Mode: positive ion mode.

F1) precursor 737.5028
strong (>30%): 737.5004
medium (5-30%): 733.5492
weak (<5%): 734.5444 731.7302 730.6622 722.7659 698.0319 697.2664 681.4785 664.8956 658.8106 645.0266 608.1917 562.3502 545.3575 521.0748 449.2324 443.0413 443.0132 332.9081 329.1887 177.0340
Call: Best ion formula, uncertain: C36H74NaO13+. This ion alone may not settle the call. Retention 5.7 min.

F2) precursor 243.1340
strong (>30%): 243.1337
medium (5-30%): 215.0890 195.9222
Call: Best ion formula, uncertain: C14H20NaO2+. A better scan would help confirm this. Retention 5.8 min.

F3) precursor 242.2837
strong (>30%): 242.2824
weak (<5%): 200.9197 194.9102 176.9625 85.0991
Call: Ion formula C16H36N+; adduct and structure open. Retention 5.8 min.

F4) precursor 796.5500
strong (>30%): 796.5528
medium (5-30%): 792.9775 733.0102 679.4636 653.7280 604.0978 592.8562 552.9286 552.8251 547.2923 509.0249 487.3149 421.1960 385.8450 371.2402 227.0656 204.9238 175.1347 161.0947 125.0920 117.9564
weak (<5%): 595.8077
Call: Best ion formula, uncertain: C42H80NNaO9P+. This ion alone may not settle the call. Retention 5.9 min.

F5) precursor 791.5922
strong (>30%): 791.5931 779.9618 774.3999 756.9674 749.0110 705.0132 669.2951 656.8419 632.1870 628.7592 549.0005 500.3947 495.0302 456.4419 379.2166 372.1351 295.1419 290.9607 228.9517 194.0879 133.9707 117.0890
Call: Best ion formula, uncertain: C42H84N2O9P+. A better scan would help confirm this. Retention 5.9 min.

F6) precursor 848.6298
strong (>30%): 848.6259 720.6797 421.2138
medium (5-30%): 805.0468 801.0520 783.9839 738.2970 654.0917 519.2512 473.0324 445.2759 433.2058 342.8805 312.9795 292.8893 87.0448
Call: Best ion formula, uncertain: C42H90NO15+. A better scan would help confirm this. Some main peaks are unassigned, so the spectrum may be mixed. Retention 6.2 min.

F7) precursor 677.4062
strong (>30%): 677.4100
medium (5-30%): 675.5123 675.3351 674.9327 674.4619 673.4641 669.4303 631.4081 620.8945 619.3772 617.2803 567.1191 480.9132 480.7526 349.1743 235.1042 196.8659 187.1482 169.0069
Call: Best ion formula, uncertain: C34H61O13+. A better scan would help confirm this. Retention 6.3 min.

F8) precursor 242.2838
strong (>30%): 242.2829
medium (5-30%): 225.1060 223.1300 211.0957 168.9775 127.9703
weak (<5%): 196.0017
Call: Best ion formula, uncertain: C16H36N+. Retention 6.3 min.

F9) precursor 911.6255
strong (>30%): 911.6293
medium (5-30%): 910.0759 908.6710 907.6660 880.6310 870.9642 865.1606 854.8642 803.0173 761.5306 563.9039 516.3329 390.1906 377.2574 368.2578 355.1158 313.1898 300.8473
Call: Best ion formula, uncertain: C45H92NaO16+. This ion alone may not settle the call. Retention 6.4 min.

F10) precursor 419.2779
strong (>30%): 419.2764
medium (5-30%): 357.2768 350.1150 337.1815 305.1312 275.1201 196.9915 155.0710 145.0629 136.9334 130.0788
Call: Best ion formula, uncertain: C25H39O5+. A better scan would help confirm this. Retention 6.5 min.

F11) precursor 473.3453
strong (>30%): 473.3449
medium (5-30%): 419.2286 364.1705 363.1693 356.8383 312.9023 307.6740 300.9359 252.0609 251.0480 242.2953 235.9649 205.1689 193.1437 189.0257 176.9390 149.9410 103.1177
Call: Best ion formula, uncertain: C24H50NaO7+. This ion alone may not settle the call. Retention 6.6 min.

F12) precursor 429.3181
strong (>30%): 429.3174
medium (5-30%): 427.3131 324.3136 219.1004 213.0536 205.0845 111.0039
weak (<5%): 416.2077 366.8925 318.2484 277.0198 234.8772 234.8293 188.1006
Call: Best ion formula, uncertain: C24H45O6+. A better scan would help confirm this. Retention 6.6 min.

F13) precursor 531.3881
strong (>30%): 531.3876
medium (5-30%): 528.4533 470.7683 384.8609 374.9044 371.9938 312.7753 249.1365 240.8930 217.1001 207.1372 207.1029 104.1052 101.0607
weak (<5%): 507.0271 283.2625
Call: Best ion formula, uncertain: C27H56NaO8+. This ion alone may not settle the call. Retention 6.8 min.

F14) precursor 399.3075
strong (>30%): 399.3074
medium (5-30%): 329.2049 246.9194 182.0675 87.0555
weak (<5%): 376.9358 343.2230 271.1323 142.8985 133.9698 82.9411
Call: Best ion formula, uncertain: C21H44NaO5+. This ion alone may not settle the call. Retention 6.8 min.

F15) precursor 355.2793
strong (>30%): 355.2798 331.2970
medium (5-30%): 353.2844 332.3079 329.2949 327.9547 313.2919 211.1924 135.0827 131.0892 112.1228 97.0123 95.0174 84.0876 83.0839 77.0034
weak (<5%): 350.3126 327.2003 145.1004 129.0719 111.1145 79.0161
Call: Fragments with one fitting formula: 145.1004 C11H13+. No formula scored well. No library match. Retention 6.9 min.

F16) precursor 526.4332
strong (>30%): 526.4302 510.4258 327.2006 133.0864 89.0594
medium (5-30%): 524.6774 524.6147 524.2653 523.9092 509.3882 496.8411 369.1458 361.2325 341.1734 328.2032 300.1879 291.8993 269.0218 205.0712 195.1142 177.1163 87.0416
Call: Best ion formula, uncertain: C27H60NO8+. A better scan would help confirm this. Retention 6.9 min.

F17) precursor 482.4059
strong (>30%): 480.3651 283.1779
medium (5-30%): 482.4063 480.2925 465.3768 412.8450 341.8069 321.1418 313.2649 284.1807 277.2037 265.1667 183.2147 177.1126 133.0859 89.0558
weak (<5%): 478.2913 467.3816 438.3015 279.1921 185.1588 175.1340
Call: Best ion formula, uncertain: C25H56NO7+. This ion alone may not settle the call. Retention 6.9 min.

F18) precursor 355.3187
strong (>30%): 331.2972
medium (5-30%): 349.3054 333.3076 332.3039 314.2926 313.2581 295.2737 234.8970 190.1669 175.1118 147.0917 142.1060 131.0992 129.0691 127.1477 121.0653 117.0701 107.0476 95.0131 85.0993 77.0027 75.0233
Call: Best ion formula, uncertain: C22H43O3+. A better scan would help confirm this. Retention 7.1 min.

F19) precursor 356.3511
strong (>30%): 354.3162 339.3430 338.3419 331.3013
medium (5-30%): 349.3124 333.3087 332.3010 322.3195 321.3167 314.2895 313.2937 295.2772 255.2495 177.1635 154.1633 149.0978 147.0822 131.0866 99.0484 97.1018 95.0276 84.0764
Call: Ion formula C22H46NO2+; adduct and structure open. Some main peaks are unassigned, so the spectrum may be mixed. Retention 7.2 min.

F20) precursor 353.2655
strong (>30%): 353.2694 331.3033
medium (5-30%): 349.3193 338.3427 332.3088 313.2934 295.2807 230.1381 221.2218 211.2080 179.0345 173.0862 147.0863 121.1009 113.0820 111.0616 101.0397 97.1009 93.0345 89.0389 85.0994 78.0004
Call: Ion formula C19H38NaO4+; adduct and structure open. This ion alone may not settle the call. Some main peaks are unassigned, so the spectrum may be mixed. Retention 7.2 min.

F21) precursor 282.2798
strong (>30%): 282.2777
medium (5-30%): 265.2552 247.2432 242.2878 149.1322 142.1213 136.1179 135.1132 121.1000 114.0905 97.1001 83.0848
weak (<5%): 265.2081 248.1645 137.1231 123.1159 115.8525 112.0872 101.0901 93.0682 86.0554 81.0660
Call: Ion formula C18H36NO+; adduct and structure open. Retention 7.3 min.

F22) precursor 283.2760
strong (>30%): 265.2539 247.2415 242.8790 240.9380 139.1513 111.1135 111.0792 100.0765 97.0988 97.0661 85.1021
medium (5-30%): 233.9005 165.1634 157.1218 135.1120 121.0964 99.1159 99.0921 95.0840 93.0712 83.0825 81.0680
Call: Fragments with one fitting formula: 165.1634 C12H21+, 100.0765 C5H10NO+, 99.0921 C5H11N2+. No formula scored well. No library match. Retention 7.3 min.

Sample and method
Source: Homo sapiens
MS platform: maXis
Preparation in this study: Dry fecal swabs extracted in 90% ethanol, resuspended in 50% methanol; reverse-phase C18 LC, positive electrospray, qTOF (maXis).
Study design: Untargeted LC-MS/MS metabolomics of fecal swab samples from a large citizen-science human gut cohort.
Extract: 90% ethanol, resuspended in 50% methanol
Material: feces
Study: AmericanGut3K dataset
Keywords: Fecal
MassIVE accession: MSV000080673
